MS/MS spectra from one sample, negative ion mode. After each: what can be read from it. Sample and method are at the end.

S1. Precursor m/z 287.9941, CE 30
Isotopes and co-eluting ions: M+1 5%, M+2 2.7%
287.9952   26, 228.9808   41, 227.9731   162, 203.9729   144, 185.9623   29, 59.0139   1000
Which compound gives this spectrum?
Tentative formulas, best first: C8H8N3O5P2- 0.59. If right, neutral C8H9N3O5P2, [M-H]-. Assuming C8H8N3O5P2-: assigned ions: 227.9731 C6H4N3O3P2-, 203.9729 C4H4N3O3P2-, 59.0139 C2H3O2-. Precursor loses C2H4O2 to 227.9731. Retention 21.6 min.

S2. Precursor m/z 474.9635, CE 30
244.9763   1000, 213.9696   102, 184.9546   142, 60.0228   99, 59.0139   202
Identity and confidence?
Reads as inorganic or metal-containing ion. This scan alone may not settle the call. Estimated probability 0.78. The spectrum may be mixed. Retention 21.6 min.

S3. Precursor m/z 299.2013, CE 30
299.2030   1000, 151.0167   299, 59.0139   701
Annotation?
Composition C20H27O2-; not identified further. This scan alone may not settle the call. Estimated probability 0.92. The spectrum may be mixed. Retention 21.6 min.
Annotated peaks: 299.2030 = C20H27O2- precursor | 59.0139 = C2H3O2-

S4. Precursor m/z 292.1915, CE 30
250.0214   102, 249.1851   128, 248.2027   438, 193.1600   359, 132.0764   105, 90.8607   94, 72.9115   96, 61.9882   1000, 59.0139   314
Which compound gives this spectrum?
Composition C17H26NO3-; not identified further. This scan alone may not settle the call. Estimated probability 0.94. The spectrum may be mixed. Retention 21.6 min.
Annotated peaks: 249.1851 = C16H25O2- (loss of HNCO) | 248.2027 = C16H26NO- (loss of CO2) | 193.1600 = C13H21O- (loss of C4H5NO2) | 59.0139 = C2H3O2-

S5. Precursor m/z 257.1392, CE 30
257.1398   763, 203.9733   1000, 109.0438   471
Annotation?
Composition C13H21O5-; not identified further. This scan alone may not settle the call. The spectrum may be mixed. Retention 21.6 min.

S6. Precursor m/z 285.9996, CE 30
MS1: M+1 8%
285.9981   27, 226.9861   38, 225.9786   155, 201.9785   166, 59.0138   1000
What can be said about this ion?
Tentative formulas, best first: C6H10ClN3O6P- 0.24; C7H10Cl2N3O5- 0.18; C5H10N3O7P2- 0.18. Precursor loses C2H4O2 to 225.9786. Retention 21.6 min.

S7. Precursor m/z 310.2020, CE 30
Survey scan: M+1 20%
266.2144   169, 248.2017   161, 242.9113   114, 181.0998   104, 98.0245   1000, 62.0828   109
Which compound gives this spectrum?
Composition C17H28NO4-; not identified further. This scan alone may not settle the call. Estimated probability 0.90. Retention 21.6 min.
Annotated peaks: 248.2017 = C16H26NO- (loss of CH2O3) | 98.0245 = C4H4NO2-

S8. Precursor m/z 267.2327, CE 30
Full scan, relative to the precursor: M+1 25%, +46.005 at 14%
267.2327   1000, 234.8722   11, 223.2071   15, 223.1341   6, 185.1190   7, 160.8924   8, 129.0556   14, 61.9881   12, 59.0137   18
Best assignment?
Tentative composition C17H31O2-. Retention 21.6 min.

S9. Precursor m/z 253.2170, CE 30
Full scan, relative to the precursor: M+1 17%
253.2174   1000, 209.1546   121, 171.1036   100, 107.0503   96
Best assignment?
Likely formula C16H30O2 ([M-H]-, ion C16H29O2-). Estimated probability 0.73. Retention 21.6 min.
Annotated peaks: 253.2174 = C16H29O2- precursor | 209.1546 = C13H21O2- (loss of C3H8) | 107.0503 = C7H7O-

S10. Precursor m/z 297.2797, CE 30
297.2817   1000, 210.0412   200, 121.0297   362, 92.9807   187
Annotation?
Tentative composition C19H37O2-. The spectrum may be mixed. Retention 21.6 min.

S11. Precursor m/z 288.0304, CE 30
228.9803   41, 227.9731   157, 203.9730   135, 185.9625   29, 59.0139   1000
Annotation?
Tentative formulas, best first: C7H15NO7PS- 0.09. The spectrum may be mixed. Retention 21.6 min.

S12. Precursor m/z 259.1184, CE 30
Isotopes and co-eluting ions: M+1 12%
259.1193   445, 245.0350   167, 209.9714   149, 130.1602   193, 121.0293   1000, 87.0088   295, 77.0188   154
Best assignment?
Tentative composition C12H19O6-. Estimated probability 0.78. Retention 21.6 min.
Annotated peaks: 259.1193 = C12H19O6- precursor | 121.0293 = C7H5O2- | 87.0088 = C3H3O3-

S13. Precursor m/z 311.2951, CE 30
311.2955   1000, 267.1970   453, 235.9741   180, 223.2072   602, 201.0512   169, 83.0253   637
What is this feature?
Likely formula C20H40O2 ([M-H]-, ion C20H39O2-). The spectrum may be mixed. Retention 21.6 min.

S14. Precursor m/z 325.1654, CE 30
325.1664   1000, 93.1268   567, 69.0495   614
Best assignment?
Tentative composition C17H25O6-. This scan alone may not settle the call. The spectrum may be mixed. Retention 21.6 min.

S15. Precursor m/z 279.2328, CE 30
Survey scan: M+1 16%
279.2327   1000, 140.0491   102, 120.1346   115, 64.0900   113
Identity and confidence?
Composition C18H31O2-; not identified further. This scan alone may not settle the call. Retention 21.6 min.

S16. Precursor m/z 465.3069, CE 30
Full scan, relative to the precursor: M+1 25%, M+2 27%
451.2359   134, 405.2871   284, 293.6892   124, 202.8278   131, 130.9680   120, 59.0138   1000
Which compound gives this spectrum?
Precursor loses C2H4O2 to 405.2871. Retention 21.6 min.

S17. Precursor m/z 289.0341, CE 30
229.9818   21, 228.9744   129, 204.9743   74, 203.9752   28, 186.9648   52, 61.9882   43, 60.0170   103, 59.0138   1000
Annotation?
Tentative formulas, best first: C14H9O7- 0.16; C9H10ClN4O5- 0.14. The spectrum may be mixed. Retention 21.6 min.

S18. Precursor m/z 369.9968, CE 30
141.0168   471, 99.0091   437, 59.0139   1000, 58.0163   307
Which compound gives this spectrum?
Tentative composition C13H6F6NO3S-. This scan alone may not settle the call. Estimated probability 0.88. The spectrum may be mixed. Retention 21.6 min.
Annotated peaks: 141.0168 = C4H4F3O2- | 59.0139 = C2H3O2-
Structure candidates for C13H7F6NO3S [M-H]-, most likely first: Batabulin, COc1ccc(NS(=O)(=O)c2c(F)c(F)c(F)c(F)c2F)cc1F: 21% | none of these: 79%

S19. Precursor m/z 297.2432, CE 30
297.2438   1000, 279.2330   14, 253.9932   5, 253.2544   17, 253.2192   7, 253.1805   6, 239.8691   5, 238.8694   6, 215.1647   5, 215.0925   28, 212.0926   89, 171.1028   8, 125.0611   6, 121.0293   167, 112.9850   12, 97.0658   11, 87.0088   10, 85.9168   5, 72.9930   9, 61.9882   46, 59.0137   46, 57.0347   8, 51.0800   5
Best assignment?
Composition C18H33O3-; not identified further. The spectrum may be mixed. Retention 21.6 min.

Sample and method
Organism or sample type: Caenorhabditis elegans
Instrument: Thermo Orbitrap ID-X Tribrid
Sample: time: day 1 adult; material: whole worms (day 1 adults); medium: NGM plates with OP50, 51 mM NaCl; genotype: osm-8(dr170) ptr-23(dr180) double mutant; method: negative mode lipidomics, C18; chromatography: Reversed phase; Thermo Accucore Vanquish C18+ UHPLC (100 x 2.1mm, 1.5um)
Data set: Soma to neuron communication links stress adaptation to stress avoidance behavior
